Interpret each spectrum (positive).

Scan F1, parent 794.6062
85.0439 20
86.0965 57 C5H12N+
109.1009 21
132.1387 58 C7H18NO+
146.9820 51
184.0522 33
184.0733 999 C5H15NO4P+
735.5338 78
794.6043 26 C46H85NO7P+ (precursor)
What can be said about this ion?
C46H85NO7P+; most likely C46H84NO7P as [M+H]+. No structure assigned. Retention 877 s. CE 30.

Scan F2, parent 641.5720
83.0493 244 C5H7O+
85.0650 138 C5H9O+
95.0492 119 C6H7O+
113.0597 999 C6H9O2+
173.0811 448 C8H13O4+
285.2205 108 C20H29O+
339.2872 142
620.9825 96
Best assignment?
Tentative composition C39H77O6+. Retention 877 s. CE 30.

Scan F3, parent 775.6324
86.0964 24
184.0733 999 C5H15NO4P+
185.0768 96
Identity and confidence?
Likely the lipid SM 38:1;O3 (C43H88N2O7P, [M]+). The spectrum may be mixed. Retention 877 s. CE 30.

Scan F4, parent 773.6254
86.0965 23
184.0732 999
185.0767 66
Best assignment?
Likely the lipid PC O-36:2 (C44H86NO7P, [M+H]+). What was isolated is the M+1 isotope of that ion. Retention 877 s. CE 30.

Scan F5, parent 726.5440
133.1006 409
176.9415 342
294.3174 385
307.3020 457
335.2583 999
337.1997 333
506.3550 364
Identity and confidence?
Tentative composition C41H77NO7P+. Retention 878 s. CE 30.

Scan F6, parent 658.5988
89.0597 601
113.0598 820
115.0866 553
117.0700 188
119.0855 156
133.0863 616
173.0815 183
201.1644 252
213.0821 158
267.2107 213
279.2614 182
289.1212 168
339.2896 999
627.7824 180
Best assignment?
By mass alone: 173.0815 C9H9N4+, 119.0855 C9H11+, 117.0700 C9H9+, 115.0866 C5H11N2O+, 113.0598 C6H9O2+, 89.0597 C4H9O2+. Possible markers: 89.0597 (polyethylene glycol unit). The spectrum may be mixed. Retention 878 s. CE 30.

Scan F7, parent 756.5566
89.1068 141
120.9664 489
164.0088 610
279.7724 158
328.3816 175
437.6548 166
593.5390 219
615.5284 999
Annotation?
Tentative composition C42H79NO8P+. A better scan would help confirm this. Retention 878 s. CE 30.

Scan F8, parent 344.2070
54.0067 907
54.9374 903
88.1125 999 C5H14N+
245.1522 918 C16H21O2+
Best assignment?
Tentative composition C17H30NO6+. Another ion of the same compound would help confirm this. The spectrum may be mixed. Retention 878 s. CE 30.

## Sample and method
Species: Caenorhabditis elegans
Acquired on: Thermo Orbitrap ID-X Tribrid
Time: day 1 adult
Method: positive mode lipidomics, C18
Medium: NGM plates with OP50, 51 mM NaCl
Genotype: wild type
Material: whole worms (day 1 adults)
Run details: sample source: C.Elegans tissue
Data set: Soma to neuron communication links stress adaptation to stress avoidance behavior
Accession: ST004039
